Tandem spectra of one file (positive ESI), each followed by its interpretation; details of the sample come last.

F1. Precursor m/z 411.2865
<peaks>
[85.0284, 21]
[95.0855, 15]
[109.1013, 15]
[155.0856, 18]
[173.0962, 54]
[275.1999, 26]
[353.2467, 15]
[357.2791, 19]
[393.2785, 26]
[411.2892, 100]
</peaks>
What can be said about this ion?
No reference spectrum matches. No formula scored well. Low-mass fragments fit 155.0856 C12H11+, 109.1013 C8H13+, 95.0855 C7H11+, 85.0284 C4H5O2+. It comes off at 5.2 min.

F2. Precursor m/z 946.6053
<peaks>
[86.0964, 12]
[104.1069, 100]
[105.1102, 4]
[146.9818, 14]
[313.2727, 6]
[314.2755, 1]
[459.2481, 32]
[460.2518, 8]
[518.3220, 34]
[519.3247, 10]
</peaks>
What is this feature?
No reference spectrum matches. No formula scored well. Low-mass fragments fit 104.1069 C5H14NO+, 86.0964 C5H12N+. Commonly read as 104.1069 (choline), though other structures fit. It comes off at 5.2 min.

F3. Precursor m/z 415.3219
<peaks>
[59.0496, 27] C3H7O+
[95.0855, 15] C7H11+
[119.0857, 92] C9H11+
[173.0961, 16] C12H13O+
[321.2571, 29] C24H33+
[379.2997, 100] C27H39O+
[380.3028, 35]
[397.3106, 41] C27H41O2+
[398.3141, 16]
[415.3252, 25] precursor
</peaks>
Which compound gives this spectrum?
Ion formula probably C27H43O3+. (p = 0.89). It comes off at 5.2 min.
Structure candidates for C27H42O3 [M+H]+, most likely first: CC(C=CCC(C)(C)O)C1CCC2C3=CC=C4CC(O)CC(O)C4(C)C3CCC21C 0.07 | CC(C=CCC(C)(C)O)C1CCC2C3C(=O)C=C4CC(O)CCC4(C)C3CCC12C 0.04 | CC1=C(C=CC2=CCCC3(C)C2CCC3C(C)CCCC(C)(C)O)CC(O)CC1=O 0.04 | something else 0.85

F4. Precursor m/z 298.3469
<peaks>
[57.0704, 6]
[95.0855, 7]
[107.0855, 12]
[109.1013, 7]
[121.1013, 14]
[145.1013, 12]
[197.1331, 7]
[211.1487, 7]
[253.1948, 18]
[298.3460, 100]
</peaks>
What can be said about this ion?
The ion is C20H44N+. A better scan would help confirm this. It comes off at 5.3 min.

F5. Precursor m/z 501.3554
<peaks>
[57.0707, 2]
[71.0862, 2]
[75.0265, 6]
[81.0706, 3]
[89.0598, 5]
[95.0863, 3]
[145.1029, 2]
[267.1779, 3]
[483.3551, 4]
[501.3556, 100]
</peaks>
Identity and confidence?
Ion formula probably C31H49O5+. A better scan would help confirm this. It comes off at 5.3 min.

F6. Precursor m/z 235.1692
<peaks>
[57.0704, 16] C4H9+
[81.0699, 3] C6H9+
[95.0856, 3] C7H11+
[107.0866, 2] C8H11+
[109.1025, 2]
[121.1028, 2]
[123.0453, 2]
[179.1068, 25] C11H15O2+
[180.1099, 3]
[235.1691, 100] precursor
</peaks>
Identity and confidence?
Likely 3,5-Ditert-butyl-4-hydroxybenzaldehyde, CC(C)(C)c1cc(C=O)cc(C(C)(C)C)c1O (C15H22O2, [M+H]+). (p = 0.84). It comes off at 5.3 min.
Structure candidates for C15H22O2 [M+H]+, most likely first: 3,5-Ditert-butyl-4-hydroxybenzaldehyde, CC(C)(C)c1cc(C=O)cc(C(C)(C)C)c1O 0.84 | 3,5-Di-tert-butylsalicylaldehyde, CC(C)(C)c1cc(C=O)c(O)c(C(C)(C)C)c1 0.06 | something else 0.10

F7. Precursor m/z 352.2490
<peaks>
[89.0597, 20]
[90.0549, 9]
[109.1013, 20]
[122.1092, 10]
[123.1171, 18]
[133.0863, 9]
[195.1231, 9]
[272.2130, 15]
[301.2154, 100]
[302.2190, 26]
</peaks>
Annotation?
Ion formula probably C20H34NO4+. It comes off at 5.3 min.

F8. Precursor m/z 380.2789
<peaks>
[87.0443, 25] C4H7O2+
[109.1015, 20] C8H13+
[123.1183, 15]
[272.2173, 15]
[300.2123, 15]
[301.2151, 100] C20H29O2+
[302.2184, 22]
[323.2037, 13]
[362.1925, 14]
[364.2081, 13]
</peaks>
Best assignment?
C22H38NO4+; most likely C22H34O4 as [M+NH4]+. No structure assigned. A better scan would help confirm this. (p = 0.77). It comes off at 5.3 min.

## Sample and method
Organism or sample type: Mus musculus
Instrument: Q-Exactive
Preparation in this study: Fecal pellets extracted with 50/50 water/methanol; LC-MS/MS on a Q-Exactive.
Sample metadata: latitude and longitude as deposited: 32.84 N, 117.26 W; setting: On counter; material: feces; treatment: room air control; extract: 50/50 water/methanol; time: collection 8; medium: high-fat diet; dose: 6 weeks; genotype: LDLR knockout; cage: 8
Title: Mouse Fecal Metabolites
Repository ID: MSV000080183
